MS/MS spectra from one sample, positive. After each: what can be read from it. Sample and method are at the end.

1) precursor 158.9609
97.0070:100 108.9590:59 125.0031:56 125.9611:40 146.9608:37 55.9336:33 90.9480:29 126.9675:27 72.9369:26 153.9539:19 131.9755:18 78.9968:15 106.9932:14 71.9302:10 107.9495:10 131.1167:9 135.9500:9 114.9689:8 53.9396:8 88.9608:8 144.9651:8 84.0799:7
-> Likely inorganic or metal-containing ion. Observed at 4.9 min.

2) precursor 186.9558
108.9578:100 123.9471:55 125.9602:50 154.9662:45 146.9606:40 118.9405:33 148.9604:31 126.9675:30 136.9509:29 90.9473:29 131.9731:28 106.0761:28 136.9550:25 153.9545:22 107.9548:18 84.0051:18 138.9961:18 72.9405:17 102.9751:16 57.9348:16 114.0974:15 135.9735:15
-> Likely inorganic or metal-containing ion. Observed at 4.9 min.

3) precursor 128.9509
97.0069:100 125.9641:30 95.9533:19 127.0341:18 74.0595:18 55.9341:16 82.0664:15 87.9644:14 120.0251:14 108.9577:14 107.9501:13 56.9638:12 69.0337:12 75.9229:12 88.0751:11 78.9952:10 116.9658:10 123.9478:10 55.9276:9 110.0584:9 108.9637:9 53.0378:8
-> Unassigned. Observed at 5.0 min.

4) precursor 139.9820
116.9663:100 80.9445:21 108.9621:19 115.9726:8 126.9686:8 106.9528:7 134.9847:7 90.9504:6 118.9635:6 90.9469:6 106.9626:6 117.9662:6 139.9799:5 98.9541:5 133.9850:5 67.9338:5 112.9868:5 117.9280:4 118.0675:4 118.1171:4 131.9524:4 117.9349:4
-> Likely inorganic or metal-containing ion. Observed at 5.0 min.

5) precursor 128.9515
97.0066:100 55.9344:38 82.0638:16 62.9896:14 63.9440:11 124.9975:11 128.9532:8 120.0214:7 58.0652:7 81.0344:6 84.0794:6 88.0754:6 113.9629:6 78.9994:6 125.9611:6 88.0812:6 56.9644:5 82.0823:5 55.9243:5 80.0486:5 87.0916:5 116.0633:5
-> No annotation. Observed at 4.9 min.

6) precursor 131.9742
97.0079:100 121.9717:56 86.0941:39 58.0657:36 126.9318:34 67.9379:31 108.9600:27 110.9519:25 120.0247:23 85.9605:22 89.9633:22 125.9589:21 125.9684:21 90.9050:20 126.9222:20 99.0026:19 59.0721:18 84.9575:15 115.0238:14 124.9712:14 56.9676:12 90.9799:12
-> Likely inorganic or metal-containing ion. Observed at 4.8 min.

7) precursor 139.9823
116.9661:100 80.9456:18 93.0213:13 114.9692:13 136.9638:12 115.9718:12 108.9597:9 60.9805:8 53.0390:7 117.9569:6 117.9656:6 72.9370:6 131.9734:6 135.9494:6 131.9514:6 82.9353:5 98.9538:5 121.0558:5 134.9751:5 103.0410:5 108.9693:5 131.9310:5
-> Likely inorganic or metal-containing ion. Observed at 5.0 min.

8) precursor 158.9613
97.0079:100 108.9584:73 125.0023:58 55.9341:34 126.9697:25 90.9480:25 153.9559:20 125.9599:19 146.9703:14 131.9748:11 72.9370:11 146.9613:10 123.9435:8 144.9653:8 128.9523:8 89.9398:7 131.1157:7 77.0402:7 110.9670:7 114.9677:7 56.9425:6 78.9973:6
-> Likely inorganic or metal-containing ion. Observed at 4.9 min.

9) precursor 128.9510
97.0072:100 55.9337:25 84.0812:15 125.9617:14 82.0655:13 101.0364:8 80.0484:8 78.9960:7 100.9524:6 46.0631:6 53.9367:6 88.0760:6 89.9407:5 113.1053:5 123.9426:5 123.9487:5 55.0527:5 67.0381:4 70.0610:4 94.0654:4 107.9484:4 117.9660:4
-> No annotation. Observed at 4.9 min.

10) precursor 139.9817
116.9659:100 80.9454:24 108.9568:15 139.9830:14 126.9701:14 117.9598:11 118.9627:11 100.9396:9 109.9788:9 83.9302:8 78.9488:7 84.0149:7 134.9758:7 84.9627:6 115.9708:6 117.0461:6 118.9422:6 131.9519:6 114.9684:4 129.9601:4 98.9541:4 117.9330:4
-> Likely inorganic or metal-containing ion. Observed at 4.9 min.

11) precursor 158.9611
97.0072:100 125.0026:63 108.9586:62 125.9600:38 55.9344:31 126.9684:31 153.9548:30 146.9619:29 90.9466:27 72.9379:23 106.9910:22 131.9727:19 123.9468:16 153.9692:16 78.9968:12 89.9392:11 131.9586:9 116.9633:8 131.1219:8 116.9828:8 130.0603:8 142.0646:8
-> Likely inorganic or metal-containing ion. Observed at 4.8 min.

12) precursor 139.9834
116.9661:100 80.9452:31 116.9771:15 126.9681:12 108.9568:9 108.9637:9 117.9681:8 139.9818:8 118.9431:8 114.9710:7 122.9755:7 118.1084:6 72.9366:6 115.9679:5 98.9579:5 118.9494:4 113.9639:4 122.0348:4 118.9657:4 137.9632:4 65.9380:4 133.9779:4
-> Likely inorganic or metal-containing ion. Observed at 4.9 min.

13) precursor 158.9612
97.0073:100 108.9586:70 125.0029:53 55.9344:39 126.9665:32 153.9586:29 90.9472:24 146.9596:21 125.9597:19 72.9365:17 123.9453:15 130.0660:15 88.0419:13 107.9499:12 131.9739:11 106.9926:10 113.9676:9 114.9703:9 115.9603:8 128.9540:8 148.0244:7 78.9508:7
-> Likely inorganic or metal-containing ion. Observed at 5.0 min.

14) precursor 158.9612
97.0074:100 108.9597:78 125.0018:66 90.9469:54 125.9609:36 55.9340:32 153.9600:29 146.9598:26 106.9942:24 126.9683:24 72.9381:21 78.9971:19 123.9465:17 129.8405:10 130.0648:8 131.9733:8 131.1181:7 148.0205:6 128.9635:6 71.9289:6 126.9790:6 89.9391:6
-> Likely inorganic or metal-containing ion. Observed at 5.1 min.

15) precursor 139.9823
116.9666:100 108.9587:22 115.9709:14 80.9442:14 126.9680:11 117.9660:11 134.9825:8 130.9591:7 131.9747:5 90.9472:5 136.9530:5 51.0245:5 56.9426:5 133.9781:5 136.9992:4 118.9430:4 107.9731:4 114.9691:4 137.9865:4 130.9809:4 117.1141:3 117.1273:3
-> Likely inorganic or metal-containing ion. Observed at 4.8 min.

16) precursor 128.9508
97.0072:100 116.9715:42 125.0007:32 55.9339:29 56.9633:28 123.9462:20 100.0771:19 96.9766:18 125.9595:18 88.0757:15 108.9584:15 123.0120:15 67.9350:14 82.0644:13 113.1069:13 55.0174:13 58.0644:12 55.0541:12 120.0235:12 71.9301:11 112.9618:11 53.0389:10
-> No confident match or formula. Observed at 5.0 min.

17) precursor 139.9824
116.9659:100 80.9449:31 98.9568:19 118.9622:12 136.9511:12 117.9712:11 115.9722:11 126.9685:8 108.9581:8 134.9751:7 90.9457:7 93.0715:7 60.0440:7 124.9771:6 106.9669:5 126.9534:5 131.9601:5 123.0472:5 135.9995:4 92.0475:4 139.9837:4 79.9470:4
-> Likely inorganic or metal-containing ion. Observed at 5.1 min.

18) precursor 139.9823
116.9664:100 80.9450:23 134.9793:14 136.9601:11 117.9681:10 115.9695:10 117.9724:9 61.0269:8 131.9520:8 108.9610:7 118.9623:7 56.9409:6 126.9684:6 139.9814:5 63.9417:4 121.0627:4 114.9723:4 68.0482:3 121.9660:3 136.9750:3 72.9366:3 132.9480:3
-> Likely inorganic or metal-containing ion. Observed at 4.9 min.

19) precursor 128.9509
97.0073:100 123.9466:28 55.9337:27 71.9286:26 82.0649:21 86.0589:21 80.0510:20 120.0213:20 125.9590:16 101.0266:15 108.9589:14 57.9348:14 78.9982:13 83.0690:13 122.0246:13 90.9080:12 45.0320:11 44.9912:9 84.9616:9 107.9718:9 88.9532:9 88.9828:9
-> No confident match or formula. Observed at 4.8 min.

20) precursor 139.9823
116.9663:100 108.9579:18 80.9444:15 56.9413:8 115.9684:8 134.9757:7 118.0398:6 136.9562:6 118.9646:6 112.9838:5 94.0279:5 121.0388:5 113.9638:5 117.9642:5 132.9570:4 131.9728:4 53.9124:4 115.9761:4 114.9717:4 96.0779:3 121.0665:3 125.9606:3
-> Likely inorganic or metal-containing ion. Observed at 4.8 min.

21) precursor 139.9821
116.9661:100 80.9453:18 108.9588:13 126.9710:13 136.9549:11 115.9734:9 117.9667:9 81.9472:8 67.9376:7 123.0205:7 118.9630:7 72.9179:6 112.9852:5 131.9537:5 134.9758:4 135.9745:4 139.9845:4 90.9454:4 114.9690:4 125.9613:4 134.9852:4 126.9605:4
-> Likely inorganic or metal-containing ion. Observed at 4.8 min.

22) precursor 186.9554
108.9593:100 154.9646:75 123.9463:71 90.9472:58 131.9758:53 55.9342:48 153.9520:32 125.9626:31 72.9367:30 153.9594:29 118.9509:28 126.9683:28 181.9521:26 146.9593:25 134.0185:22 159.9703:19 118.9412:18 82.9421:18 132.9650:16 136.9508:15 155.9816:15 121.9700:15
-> Likely inorganic or metal-containing ion. Observed at 4.9 min.

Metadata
Sample origin: Dictyotales
Acquired on: UHPLC-ESI-MS qTof
Preparation in this study: Algal samples extracted, analysed by UHPLC-ESI-qTOF MS/MS.
Project: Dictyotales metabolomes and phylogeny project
